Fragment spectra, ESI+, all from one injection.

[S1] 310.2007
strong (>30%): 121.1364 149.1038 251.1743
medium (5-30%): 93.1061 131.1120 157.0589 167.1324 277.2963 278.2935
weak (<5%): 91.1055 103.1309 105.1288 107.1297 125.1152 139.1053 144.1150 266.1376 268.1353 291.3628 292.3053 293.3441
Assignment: Best ion formula, uncertain: C15H29NNaO4+. Another ion of the same compound would help confirm this. Some main peaks are unassigned, so the spectrum may be mixed. Retention 620 s.

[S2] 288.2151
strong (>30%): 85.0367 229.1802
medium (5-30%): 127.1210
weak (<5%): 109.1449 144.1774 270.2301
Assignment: Best ion formula, uncertain: C15H30NO4+. A better scan would help confirm this. Retention 630 s.
Fragment ions: 229.1802 = C13H25O3+ (C2H5NO lost)

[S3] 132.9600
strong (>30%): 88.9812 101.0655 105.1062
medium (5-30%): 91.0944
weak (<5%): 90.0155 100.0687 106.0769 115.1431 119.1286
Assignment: Likely inorganic or metal-containing ion. A better scan would help confirm this. Retention 637 s.

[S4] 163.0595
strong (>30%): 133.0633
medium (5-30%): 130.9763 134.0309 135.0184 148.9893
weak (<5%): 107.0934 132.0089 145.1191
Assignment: Best ion formula, uncertain: C6H11O5+. A better scan would help confirm this. Some main peaks are unassigned, so the spectrum may be mixed. Retention 644 s.

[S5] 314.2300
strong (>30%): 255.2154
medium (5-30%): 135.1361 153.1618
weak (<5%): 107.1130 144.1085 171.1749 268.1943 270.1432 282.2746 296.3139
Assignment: Best ion formula, uncertain: C17H32NO4+. A better scan would help confirm this. Some main peaks are unassigned, so the spectrum may be mixed. Retention 649 s.

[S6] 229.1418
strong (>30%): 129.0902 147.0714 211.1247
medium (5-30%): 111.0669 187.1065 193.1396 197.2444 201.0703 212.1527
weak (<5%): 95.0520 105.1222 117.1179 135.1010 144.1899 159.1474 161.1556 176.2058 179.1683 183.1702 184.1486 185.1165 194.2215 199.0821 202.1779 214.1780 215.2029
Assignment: Best ion formula, uncertain: C12H21O4+. A better scan would help confirm this. Some main peaks are unassigned, so the spectrum may be mixed. Retention 654 s.

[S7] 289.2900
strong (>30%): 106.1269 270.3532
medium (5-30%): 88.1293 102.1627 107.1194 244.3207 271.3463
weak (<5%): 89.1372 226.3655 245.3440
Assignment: Best ion formula, uncertain: C17H38NO2+. What was isolated is the M+1 isotope of that ion. Retention 666 s.

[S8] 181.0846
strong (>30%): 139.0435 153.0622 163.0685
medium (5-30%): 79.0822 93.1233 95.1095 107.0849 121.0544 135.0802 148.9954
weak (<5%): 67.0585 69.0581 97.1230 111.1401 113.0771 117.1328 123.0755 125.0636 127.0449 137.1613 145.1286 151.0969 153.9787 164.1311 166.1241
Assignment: Best ion formula, uncertain: C10H13O3+. A better scan would help confirm this. Some main peaks are unassigned, so the spectrum may be mixed. Retention 668 s.

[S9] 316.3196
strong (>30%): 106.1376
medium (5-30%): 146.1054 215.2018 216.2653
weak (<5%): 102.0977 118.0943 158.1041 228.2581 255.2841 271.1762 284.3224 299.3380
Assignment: Best ion formula, uncertain: C19H42NO2+. A better scan would help confirm this. Some main peaks are unassigned, so the spectrum may be mixed. Retention 675 s.

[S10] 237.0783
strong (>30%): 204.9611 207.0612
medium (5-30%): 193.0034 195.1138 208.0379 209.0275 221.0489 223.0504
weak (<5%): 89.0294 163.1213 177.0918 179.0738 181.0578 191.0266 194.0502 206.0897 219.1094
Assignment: Likely siloxane background ion. A better scan would help confirm this. Retention 685 s.

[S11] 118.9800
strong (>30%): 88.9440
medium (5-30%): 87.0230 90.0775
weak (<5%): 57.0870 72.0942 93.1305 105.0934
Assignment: Likely inorganic or metal-containing ion. A better scan would help confirm this. Retention 688 s.

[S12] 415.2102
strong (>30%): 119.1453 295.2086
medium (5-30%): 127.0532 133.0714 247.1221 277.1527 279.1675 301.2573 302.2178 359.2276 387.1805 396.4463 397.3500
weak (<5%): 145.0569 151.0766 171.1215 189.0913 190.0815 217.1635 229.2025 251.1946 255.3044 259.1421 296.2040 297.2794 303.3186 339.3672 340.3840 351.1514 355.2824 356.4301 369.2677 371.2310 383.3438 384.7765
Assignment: Best ion formula, uncertain: C24H31O6+. A better scan would help confirm this. Some main peaks are unassigned, so the spectrum may be mixed. Retention 689 s.

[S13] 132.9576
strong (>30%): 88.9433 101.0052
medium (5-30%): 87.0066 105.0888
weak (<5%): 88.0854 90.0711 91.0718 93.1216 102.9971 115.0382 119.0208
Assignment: Likely inorganic or metal-containing ion. A better scan would help confirm this. Retention 694 s.

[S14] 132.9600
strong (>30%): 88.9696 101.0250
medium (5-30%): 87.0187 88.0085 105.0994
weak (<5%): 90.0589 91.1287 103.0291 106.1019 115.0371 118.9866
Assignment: Likely inorganic or metal-containing ion. A better scan would help confirm this. Retention 696 s.

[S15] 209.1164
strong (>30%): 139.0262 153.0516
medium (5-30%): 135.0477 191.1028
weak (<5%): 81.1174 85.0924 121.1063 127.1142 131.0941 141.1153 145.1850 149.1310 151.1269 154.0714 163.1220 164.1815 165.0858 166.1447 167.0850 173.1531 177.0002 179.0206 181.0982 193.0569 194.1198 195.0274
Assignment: The ion is C12H17O3+. A better scan would help confirm this. Some main peaks are unassigned, so the spectrum may be mixed. Retention 698 s.

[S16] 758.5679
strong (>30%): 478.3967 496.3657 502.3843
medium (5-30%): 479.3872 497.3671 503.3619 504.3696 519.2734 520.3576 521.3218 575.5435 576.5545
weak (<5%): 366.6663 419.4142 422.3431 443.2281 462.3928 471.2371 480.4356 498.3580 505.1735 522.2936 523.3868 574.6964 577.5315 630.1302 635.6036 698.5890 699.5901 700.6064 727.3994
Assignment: Best ion formula, uncertain: C42H81NO8P+. A better scan would help confirm this. Retention 702 s.

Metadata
Species: Homo sapiens
Mass spectrometer: LTQ Orbitrap Velos (Thermo Scientific)
Sample: material: maternal plasma
Dataset: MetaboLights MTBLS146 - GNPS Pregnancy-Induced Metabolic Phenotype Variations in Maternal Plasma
Tags: Homo sapiens
Accession: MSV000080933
